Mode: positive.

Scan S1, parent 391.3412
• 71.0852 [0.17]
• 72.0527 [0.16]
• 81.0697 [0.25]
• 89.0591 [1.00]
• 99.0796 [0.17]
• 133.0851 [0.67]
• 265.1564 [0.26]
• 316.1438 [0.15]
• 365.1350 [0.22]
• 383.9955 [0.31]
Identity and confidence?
Ion C22H47O5+, likely [M+H]+ of C22H46O5; structure open. Confidence 0.79. Eluted at 642 s.
Structure candidates for C22H46O5 [M+H]+, most likely first: 2-[2-[2-(2-tetradecoxyethoxy)ethoxy]ethoxy]ethanol, CCCCCCCCCCCCCCOCCOCCOCCOCCO 0.46 | other 0.54
Peak assignments: 99.0796: C6H11O+ | 81.0697: C6H9+ | 71.0852: C5H11+

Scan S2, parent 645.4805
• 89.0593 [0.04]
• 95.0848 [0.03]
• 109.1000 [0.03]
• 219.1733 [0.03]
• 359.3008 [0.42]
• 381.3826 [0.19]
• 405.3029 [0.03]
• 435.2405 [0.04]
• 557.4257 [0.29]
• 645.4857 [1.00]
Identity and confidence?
Low-mass fragments fit 95.0848 C7H11+, 89.0593 C4H9O2+. Eluted at 685 s.

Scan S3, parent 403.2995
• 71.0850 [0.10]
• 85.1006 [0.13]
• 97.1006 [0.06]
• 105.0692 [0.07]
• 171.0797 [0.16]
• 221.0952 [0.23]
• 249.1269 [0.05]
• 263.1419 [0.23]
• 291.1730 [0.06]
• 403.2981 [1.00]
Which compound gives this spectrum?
Tentative formulas, best first: C29H39O+ (score 0.76, explains 86%). Assuming C29H39O+: main product ions: 291.1730 C21H23O+, 263.1419 C19H19O+, 249.1269 C18H17O+, 221.0952 C16H13O+, 171.0797 C12H11O+, 105.0692 C8H9+, 97.1006 C7H13+, 85.1006 C6H13+, 71.0850 C5H11+. Eluted at 693 s.

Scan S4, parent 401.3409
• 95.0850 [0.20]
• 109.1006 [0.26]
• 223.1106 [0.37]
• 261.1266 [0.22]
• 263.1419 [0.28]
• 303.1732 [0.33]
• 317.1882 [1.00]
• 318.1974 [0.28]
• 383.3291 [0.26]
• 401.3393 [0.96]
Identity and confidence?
Composition C27H45O2+; not identified further. A better scan would help confirm this. Eluted at 684 s.

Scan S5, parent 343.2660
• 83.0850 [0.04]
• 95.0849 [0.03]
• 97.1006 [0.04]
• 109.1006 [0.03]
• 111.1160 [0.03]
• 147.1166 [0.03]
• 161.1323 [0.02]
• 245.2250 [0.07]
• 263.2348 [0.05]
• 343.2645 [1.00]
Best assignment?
Low-mass fragments fit 111.1160 C8H15+, 109.1006 C8H13+, 97.1006 C7H13+, 95.0849 C7H11+, 83.0850 C6H11+. Eluted at 673 s.

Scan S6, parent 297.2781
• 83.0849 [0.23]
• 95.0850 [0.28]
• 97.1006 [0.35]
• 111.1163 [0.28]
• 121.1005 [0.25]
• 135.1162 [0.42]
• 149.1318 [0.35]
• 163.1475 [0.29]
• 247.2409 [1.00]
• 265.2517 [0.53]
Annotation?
Ion C19H37O2+, likely [M+H]+ of C19H36O2; structure open. Class: Fatty Acyls. Confidence 0.83. Eluted at 635 s.
Peak assignments: 265.2517: C18H33O+ (loss of CH4O) | 247.2409: C18H31+ (loss of CH6O2) | 163.1475: C12H19+ (loss of C7H18O2) | 149.1318: C11H17+ (loss of C8H20O2) | 135.1162: C10H15+ (loss of C9H22O2) | 121.1005: C9H13+ (loss of C10H24O2) | 111.1163: C8H15+ (loss of C11H22O2) | 97.1006: C7H13+ | 95.0850: C7H11+ | 83.0849: C6H11+

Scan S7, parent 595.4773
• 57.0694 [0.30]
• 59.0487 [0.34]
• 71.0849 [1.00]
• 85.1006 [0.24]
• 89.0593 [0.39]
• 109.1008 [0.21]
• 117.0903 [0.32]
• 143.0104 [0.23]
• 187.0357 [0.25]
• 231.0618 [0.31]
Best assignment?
Ion C32H67O9+, likely [M+H]+ of C32H66O9; structure open. Confidence 0.73. Eluted at 658 s.
Peak assignments: 117.0903: C6H13O2+ | 109.1008: C8H13+ | 85.1006: C6H13+ | 71.0849: C5H11+ | 59.0487: C3H7O+ | 57.0694: C4H9+

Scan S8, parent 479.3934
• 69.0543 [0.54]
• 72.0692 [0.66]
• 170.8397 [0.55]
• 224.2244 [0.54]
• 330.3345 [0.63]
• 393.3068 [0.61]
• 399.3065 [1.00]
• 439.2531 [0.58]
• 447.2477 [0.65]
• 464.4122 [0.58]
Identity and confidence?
Composition C26H55O7+; not identified further. A better scan would help confirm this. Eluted at 636 s.

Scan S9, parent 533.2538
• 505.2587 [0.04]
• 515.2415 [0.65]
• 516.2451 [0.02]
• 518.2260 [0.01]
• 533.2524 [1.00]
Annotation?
Ion C33H33N4O3+, likely [M+H]+ of C33H32N4O3; structure open. Class: Tetrapyrroles and derivatives. Confidence 0.79. Eluted at 648 s.
Peak assignments: 533.2524: C33H33N4O3+ precursor | 515.2415: C33H31N4O2+ (loss of H2O) | 505.2587: C32H33N4O2+ (loss of CO)

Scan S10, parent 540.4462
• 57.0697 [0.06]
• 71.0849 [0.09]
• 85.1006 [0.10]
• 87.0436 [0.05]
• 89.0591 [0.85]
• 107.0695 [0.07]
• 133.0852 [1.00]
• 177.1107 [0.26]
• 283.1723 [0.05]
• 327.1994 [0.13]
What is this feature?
Tentatively CCCCCCCCCCCCCCOCCOCCOCCOCCOCCOCCOCCO or a related isomer (C28H58O8, [M+NH4]+). Class: Organooxygen compounds. Confidence 0.57. Eluted at 642 s.
Structure candidates for C28H58O8 [M+NH4]+, most likely first: CCCCCCCCCCCCCCOCCOCCOCCOCCOCCOCCOCCO 0.57 | other 0.43
Peak assignments: 327.1994: C14H31O8+ | 107.0695: C4H11O3+ | 87.0436: C4H7O2+ | 85.1006: C6H13+ | 71.0849: C5H11+ | 57.0697: C4H9+

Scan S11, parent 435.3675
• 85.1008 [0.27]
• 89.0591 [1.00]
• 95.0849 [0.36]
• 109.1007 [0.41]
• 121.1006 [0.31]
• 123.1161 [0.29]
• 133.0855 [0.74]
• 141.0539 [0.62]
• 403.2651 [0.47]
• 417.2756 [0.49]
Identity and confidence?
Ion C24H51O6+, likely [M+H]+ of C24H50O6; structure open. Class: Organooxygen compounds. A better scan would help confirm this. Confidence 0.91. Eluted at 644 s.
Structure candidates for C24H50O6 [M+H]+, most likely first: CCCCCCCCCCCCCCOCCOCCOCCOCCOCCO 0.48 | other 0.52
Peak assignments: 141.0539: C7H9O3+ | 123.1161: C9H15+ | 121.1006: C9H13+ | 109.1007: C8H13+ | 95.0849: C7H11+ | 85.1008: C6H13+

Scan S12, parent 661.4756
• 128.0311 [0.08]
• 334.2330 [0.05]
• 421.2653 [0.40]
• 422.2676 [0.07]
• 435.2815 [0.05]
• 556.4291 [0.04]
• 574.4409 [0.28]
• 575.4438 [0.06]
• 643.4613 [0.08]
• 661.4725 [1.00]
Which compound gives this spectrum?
Tentatively CC(C)CCCCCCCC=CCCC(=O)OC(CCCCCCCCCCC(C)C)CC(=O)NCC(=O)NC(CO)C(=O)O or a related isomer (C36H66N2O7, [M+Na]+). Class: Carboxylic acids and derivatives. Confidence 0.51. Eluted at 720 s.
Structure candidates for C36H66N2O7 [M+Na]+, most likely first: CC(C)CCCCCCCC=CCCC(=O)OC(CCCCCCCCCCC(C)C)CC(=O)NCC(=O)NC(CO)C(=O)O 0.51 | CCCCCC=CCCCCCCCC(=O)OC(CCCCCCCC)CCCCCCC(=O)NCC(=O)NC(CO)C(=O)O 0.13 | other 0.36
Peak assignments: 661.4725: C36H66N2NaO7+ precursor | 643.4613: C36H64N2NaO6+ (loss of H2O) | 574.4409: C33H61NNaO5+ (loss of C3H5NO2) | 435.2815: C22H40N2NaO5+ | 421.2653: C21H38N2NaO5+ | 334.2330: C18H33NNaO3+ | 128.0311: C3H7NNaO3+

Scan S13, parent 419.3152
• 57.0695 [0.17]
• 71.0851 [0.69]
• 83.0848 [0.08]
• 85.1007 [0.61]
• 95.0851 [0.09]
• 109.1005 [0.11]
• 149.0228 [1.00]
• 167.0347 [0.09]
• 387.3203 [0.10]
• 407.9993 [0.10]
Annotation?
Tentatively Diisononyl phthalate, CC(C)CCCCCCOC(=O)c1ccccc1C(=O)OCCCCCCC(C)C or a related isomer (C26H42O4, [M+H]+). Class: Benzene and substituted derivatives. Confidence 0.59. Eluted at 688 s.
Structure candidates for C26H42O4 [M+H]+, most likely first: Diisononyl phthalate, CC(C)CCCCCCOC(=O)c1ccccc1C(=O)OCCCCCCC(C)C 0.59 | Bis(3,5,5-trimethylhexyl) phthalate, CC(CCOC(=O)c1ccccc1C(=O)OCCC(C)CC(C)(C)C)CC(C)(C)C 0.04 | other 0.37
Peak assignments: 149.0228: C8H5O3+ | 109.1005: C8H13+ | 95.0851: C7H11+ | 85.1007: C6H13+ | 83.0848: C6H11+ | 71.0851: C5H11+ | 57.0695: C4H9+

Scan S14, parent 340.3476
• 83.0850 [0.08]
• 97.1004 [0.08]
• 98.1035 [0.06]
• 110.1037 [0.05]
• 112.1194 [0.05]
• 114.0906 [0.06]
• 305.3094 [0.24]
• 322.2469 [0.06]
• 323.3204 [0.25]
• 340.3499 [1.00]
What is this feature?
Ion formula probably C22H44NO+. The selected precursor is its M+2 isotope peak. Eluted at 692 s.

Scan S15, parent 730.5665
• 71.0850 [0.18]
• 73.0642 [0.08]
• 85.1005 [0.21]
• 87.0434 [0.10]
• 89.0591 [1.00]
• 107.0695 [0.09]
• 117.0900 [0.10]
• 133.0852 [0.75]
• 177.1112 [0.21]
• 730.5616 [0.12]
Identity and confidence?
Tentatively CCCCCCCCCCCCCCCOCCOCCOCCOCCOCCOCCOCCOCCOCCOCCOCCO or a related isomer (C37H76O12, [M+NH4]+). Class: Organooxygen compounds. Confidence 0.52. Eluted at 652 s.
Structure candidates for C37H76O12 [M+NH4]+, most likely first: CCCCCCCCCCCCCCCOCCOCCOCCOCCOCCOCCOCCOCCOCCOCCOCCO 0.52 | other 0.48
Peak assignments: 730.5616: C37H80NO12+ precursor | 177.1112: C8H17O4+ | 133.0852: C6H13O3+ | 117.0900: C6H13O2+ | 107.0695: C4H11O3+ | 89.0591: C4H9O2+ | 87.0434: C4H7O2+ | 85.1005: C6H13+ | 73.0642: C4H9O+ | 71.0850: C5H11+

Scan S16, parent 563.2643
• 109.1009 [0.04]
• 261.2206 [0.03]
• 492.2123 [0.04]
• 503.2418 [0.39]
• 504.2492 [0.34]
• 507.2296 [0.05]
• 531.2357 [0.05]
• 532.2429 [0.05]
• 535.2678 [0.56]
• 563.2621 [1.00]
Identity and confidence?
Mass differences fit CO to 535.2678, C2H4O2 to 503.2418. Low-mass fragments fit 109.1009 C8H13+. Eluted at 678 s.

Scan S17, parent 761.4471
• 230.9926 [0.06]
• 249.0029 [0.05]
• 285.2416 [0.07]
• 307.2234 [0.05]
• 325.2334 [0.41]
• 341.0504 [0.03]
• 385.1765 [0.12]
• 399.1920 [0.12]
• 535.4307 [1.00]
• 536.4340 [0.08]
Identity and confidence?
Tentatively the lipid SQDG 28:0 (C37H70O12S, [M+Na]+). Confidence 0.68. Eluted at 725 s.
Peak assignments: 535.4307: C31H60NaO5+ | 325.2334: C17H34NaO4+ | 307.2234: C17H32NaO3+ | 285.2416: C17H33O3+ | 230.9926: C6H8NaO6S+

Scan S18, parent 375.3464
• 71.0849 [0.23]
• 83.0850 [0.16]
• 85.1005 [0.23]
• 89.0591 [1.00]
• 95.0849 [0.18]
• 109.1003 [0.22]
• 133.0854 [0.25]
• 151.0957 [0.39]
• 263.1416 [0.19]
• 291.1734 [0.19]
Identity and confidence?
Tentatively 2-[2-(2-hexadecoxyethoxy)ethoxy]ethanol, CCCCCCCCCCCCCCCCOCCOCCOCCO or a related isomer (C22H46O4, [M+H]+). Class: Organooxygen compounds. Confidence 0.55. Eluted at 671 s.
Structure candidates for C22H46O4 [M+H]+, most likely first: 2-[2-(2-hexadecoxyethoxy)ethoxy]ethanol, CCCCCCCCCCCCCCCCOCCOCCOCCO 0.55 | other 0.45
Peak assignments: 151.0957: C6H15O4+ | 109.1003: C8H13+ | 95.0849: C7H11+ | 85.1005: C6H13+ | 83.0850: C6H11+ | 71.0849: C5H11+

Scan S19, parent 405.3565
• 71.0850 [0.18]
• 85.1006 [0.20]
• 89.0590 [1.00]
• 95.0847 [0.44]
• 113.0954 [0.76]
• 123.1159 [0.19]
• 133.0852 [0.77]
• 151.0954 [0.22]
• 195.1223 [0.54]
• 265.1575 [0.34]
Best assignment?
Tentatively 2-[2-[2-(2-pentadecoxyethoxy)ethoxy]ethoxy]ethanol, CCCCCCCCCCCCCCCOCCOCCOCCOCCO or a related isomer (C23H48O5, [M+H]+). Class: Organooxygen compounds. A better scan would help confirm this. Confidence 0.62. Eluted at 654 s.
Structure candidates for C23H48O5 [M+H]+, most likely first: 2-[2-[2-(2-pentadecoxyethoxy)ethoxy]ethoxy]ethanol, CCCCCCCCCCCCCCCOCCOCCOCCOCCO 0.62 | other 0.38
Peak assignments: 195.1223: C8H19O5+ | 151.0954: C6H15O4+ | 123.1159: C9H15+ | 113.0954: C7H13O+ | 95.0847: C7H11+ | 85.1006: C6H13+ | 71.0850: C5H11+

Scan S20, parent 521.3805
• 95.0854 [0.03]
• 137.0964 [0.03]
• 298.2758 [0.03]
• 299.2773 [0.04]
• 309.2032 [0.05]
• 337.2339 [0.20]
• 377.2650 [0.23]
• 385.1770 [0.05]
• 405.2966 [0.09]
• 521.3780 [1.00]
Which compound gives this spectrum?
Ion C29H54NaO6+, likely [M+Na]+ of C29H54O6; structure open. Confidence 0.79. Eluted at 722 s.
Peak assignments: 521.3780: C29H54NaO6+ precursor | 405.2966: C23H42NaO4+ (loss of C6H12O2) | 377.2650: C21H38NaO4+ (loss of C8H16O2) | 337.2339: C18H34NaO4+ (loss of C11H20O2) | 309.2032: C16H30NaO4+ | 137.0964: C9H13O+ | 95.0854: C7H11+

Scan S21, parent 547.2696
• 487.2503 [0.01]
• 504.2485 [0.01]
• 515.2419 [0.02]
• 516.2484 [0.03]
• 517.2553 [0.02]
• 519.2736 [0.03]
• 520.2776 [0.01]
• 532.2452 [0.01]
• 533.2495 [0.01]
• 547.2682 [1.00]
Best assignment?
Ion formula probably C34H35N4O3+. Confidence 0.54. Eluted at 678 s.
Structure candidates for C34H34N4O3 [M+H]+, most likely first: C=CC1=C(C)C2=NC1=CC1=NC(=CC3=C(C)C4=C(O)C5(OC)C(=O)CCC6C(=C5C4=N3)NC(=C2)C6C)C(CC)=C1C 0.45 | other 0.55
Peak assignments: 547.2682: C34H35N4O3+ precursor | 532.2452: C33H32N4O3+• | 519.2736: C33H35N4O2+ (loss of CO) | 516.2484: C33H32N4O2+• | 515.2419: C33H31N4O2+ (loss of CH4O) | 504.2485: C32H32N4O2+•

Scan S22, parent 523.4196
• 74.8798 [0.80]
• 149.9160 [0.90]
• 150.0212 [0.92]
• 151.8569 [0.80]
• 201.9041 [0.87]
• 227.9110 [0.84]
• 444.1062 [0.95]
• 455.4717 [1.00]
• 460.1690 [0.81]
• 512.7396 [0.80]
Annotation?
Ion formula probably C28H59O8+. A better scan would help confirm this. Eluted at 633 s.

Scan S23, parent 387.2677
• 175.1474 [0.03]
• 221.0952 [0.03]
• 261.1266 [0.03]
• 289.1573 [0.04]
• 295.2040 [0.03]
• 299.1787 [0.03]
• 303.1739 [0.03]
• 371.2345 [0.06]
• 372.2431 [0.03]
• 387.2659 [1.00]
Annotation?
Tentative formulas, best first: C28H35O+ (score 0.89, explains 95%). Assuming C28H35O+: peaks explained: 371.2345 C27H31O+, 303.1739 C22H23O+, 299.1787 C23H23+, 295.2040 C21H27O+, 289.1573 C21H21O+, 261.1266 C19H17O+, 221.0952 C16H13O+, 175.1474 C13H19+. Eluted at 678 s.

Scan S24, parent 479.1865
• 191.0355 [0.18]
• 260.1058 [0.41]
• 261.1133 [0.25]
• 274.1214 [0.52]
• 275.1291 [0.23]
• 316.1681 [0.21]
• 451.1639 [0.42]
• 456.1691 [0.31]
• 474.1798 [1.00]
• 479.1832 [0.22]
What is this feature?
Unknown. Eluted at 675 s.

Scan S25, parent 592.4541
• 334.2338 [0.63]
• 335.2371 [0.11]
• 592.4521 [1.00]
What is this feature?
Ion C33H63NNaO6+, likely [M+Na]+ of C33H63NO6; structure open. Class: Carboxylic acids and derivatives. Confidence 0.90. Eluted at 721 s.
Structure candidates for C33H63NO6 [M+Na]+, most likely first: CC(C)CCCCCCCCCCC(CC(=O)NCC(=O)O)OC(=O)CC(O)CCCCCCCCCC(C)C (in silico) 0.12 | COC(=O)CNC(=O)CC(CCCCCCCCCC(C)C)OC(=O)CC(O)CCCCCCCCCC(C)C (in silico) 0.05 | other 0.83
Peak assignments: 592.4521: C33H63NNaO6+ precursor | 334.2338: C18H33NNaO3+

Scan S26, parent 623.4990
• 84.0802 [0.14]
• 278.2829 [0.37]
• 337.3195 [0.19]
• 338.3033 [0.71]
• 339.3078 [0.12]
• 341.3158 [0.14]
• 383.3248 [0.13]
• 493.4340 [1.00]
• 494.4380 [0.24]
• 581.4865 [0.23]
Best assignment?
Ion formula probably C36H67N2O6+. Confidence 0.51. Eluted at 685 s.
Peak assignments: 581.4865: C34H65N2O5+ (loss of C2H2O) | 493.4340: C30H57N2O3+ (loss of C6H10O3) | 383.3248: C22H43N2O3+ | 338.3033: C21H40NO2+ | 337.3195: C21H41N2O+ | 278.2829: C19H36N+ | 84.0802: C5H10N+

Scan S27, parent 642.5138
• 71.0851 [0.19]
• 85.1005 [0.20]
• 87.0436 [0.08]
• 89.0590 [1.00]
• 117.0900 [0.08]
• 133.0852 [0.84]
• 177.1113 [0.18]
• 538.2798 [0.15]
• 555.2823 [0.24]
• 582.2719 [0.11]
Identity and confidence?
Tentatively CCCCCCCCCCCCCCCOCCOCCOCCOCCOCCOCCOCCOCCOCCO or a related isomer (C33H68O10, [M+NH4]+). Class: Organooxygen compounds. Confidence 0.54. Eluted at 654 s.
Structure candidates for C33H68O10 [M+NH4]+, most likely first: CCCCCCCCCCCCCCCOCCOCCOCCOCCOCCOCCOCCOCCOCCO 0.54 | other 0.46
Peak assignments: 177.1113: C8H17O4+ | 133.0852: C6H13O3+ | 117.0900: C6H13O2+ | 89.0590: C4H9O2+ | 87.0436: C4H7O2+ | 85.1005: C6H13+ | 71.0851: C5H11+

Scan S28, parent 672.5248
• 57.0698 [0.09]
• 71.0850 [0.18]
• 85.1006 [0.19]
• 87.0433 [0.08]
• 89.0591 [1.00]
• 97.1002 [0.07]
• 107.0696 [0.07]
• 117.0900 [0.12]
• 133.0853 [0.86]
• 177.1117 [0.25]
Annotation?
Tentatively CCCCCCCCCCCCCCOCCOCCOCCOCCOCCOCCOCCOCCOCCOCCO or a related isomer (C34H70O11, [M+NH4]+). Class: Organooxygen compounds. Confidence 0.53. Eluted at 638 s.
Structure candidates for C34H70O11 [M+NH4]+, most likely first: CCCCCCCCCCCCCCOCCOCCOCCOCCOCCOCCOCCOCCOCCOCCO 0.44 | other 0.56
Peak assignments: 177.1117: C8H17O4+ | 133.0853: C6H13O3+ | 117.0900: C6H13O2+ | 107.0696: C4H11O3+ | 97.1002: C7H13+ | 89.0591: C4H9O2+ | 87.0433: C4H7O2+ | 85.1006: C6H13+ | 71.0850: C5H11+ | 57.0698: C4H9+

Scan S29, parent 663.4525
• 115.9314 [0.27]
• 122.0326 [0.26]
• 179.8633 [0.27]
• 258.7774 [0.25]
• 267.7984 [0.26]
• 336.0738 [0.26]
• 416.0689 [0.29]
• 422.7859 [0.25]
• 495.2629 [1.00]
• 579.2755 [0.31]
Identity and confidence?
Composition C42H64O4P+; not identified further. A better scan would help confirm this. Eluted at 662 s.

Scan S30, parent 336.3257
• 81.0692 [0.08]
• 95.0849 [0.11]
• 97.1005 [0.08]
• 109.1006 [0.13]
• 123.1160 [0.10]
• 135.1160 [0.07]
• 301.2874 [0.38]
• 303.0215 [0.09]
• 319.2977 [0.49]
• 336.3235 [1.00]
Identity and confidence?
Composition C22H42NO+; not identified further. Confidence 0.99. Eluted at 661 s.
Peak assignments: 336.3235: C22H42NO+ precursor | 319.2977: C22H39O+ (loss of NH3) | 301.2874: C22H37+ (loss of H2O + NH3) | 135.1160: C10H15+ | 123.1160: C9H15+ | 109.1006: C8H13+ | 97.1005: C7H13+ | 95.0849: C7H11+ | 81.0692: C6H9+

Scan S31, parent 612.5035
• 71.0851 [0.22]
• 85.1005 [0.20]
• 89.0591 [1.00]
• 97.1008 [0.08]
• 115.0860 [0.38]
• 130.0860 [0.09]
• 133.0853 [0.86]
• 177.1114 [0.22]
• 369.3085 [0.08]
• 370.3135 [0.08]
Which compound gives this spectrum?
Tentatively CCCCCCCCCCCCCCCCOCCOCCOCCOCCOCCOCCOCCOCCO or a related isomer (C32H66O9, [M+NH4]+). Class: Organooxygen compounds. Confidence 0.67. Eluted at 667 s.
Structure candidates for C32H66O9 [M+NH4]+, most likely first: CCCCCCCCCCCCCCCCOCCOCCOCCOCCOCCOCCOCCOCCO 0.67 | other 0.33
Peak assignments: 97.1008: C7H13+ | 85.1005: C6H13+ | 71.0851: C5H11+

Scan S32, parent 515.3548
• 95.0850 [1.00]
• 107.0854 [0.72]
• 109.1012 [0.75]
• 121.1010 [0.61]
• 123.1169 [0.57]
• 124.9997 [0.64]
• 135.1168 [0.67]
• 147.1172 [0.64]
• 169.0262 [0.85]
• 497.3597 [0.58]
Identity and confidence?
Ion formula probably C26H52NaO8+. Another ion of the same compound would help confirm this. Confidence 0.63. Eluted at 643 s.
Peak assignments: 135.1168: C10H15+ | 123.1169: C9H15+ | 121.1010: C9H13+ | 109.1012: C8H13+ | 107.0854: C8H11+ | 95.0850: C7H11+

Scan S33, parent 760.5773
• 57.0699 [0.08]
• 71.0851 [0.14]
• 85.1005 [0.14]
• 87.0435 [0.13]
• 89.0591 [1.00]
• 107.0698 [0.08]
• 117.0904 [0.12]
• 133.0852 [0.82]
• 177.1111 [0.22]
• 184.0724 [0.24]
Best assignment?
Tentatively CCCCCCCCCCCCCCOCCOCCOCCOCCOCCOCCOCCOCCOCCOCCOCCOCCO or a related isomer (C38H78O13, [M+NH4]+). Class: Organooxygen compounds. Confidence 0.61. Eluted at 637 s.
Structure candidates for C38H78O13 [M+NH4]+, most likely first: CCCCCCCCCCCCCCOCCOCCOCCOCCOCCOCCOCCOCCOCCOCCOCCOCCO 0.61 | other 0.39
Peak assignments: 184.0724: C9H12O4+• | 177.1111: C8H17O4+ | 133.0852: C6H13O3+ | 117.0904: C6H13O2+ | 107.0698: C4H11O3+ | 89.0591: C4H9O2+ | 87.0435: C4H7O2+ | 85.1005: C6H13+ | 71.0851: C5H11+ | 57.0699: C4H9+

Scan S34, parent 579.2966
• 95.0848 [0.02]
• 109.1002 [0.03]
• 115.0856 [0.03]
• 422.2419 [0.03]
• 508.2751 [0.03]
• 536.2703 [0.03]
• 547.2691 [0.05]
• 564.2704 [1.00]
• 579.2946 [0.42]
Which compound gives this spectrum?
Ion formula probably C35H39N4O4+. Confidence 0.58. Eluted at 693 s.
Structure candidates for C35H38N4O4 [M+H]+, most likely first: CCC(O)=C1C2=NC(=C1C)C=C1NC(=C3CC(=O)C4=C(C)C(=CC5=NC(=C2)C(C)=C5CC)N=C34)C(CCC(=O)OC)C1C 0.09 | CCC1=C(C)C2=NC1=CC1=C(C)C3=C(O)CC(=C4NC(=C(C)C5=NC(=C2)C(C(C)=O)=C5C)C(C)C4CCC(=O)OC)C3=N1 0.06 | CCCC1=C(C)C2=CC3=NC(=CC4=NC(=C5CC(=O)C6=C(C)C(=CC1=N2)N=C56)C(CCC(=O)OC)C4C)C(C)=C3C(C)O 0.04 | other 0.81
Peak assignments: 579.2946: C35H39N4O4+ precursor | 564.2704: C34H36N4O4+• | 547.2691: C34H35N4O3+ (loss of CH4O)

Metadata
Source given for the study: environmental samples
MS platform: LTQ Orbitrap Elite
Study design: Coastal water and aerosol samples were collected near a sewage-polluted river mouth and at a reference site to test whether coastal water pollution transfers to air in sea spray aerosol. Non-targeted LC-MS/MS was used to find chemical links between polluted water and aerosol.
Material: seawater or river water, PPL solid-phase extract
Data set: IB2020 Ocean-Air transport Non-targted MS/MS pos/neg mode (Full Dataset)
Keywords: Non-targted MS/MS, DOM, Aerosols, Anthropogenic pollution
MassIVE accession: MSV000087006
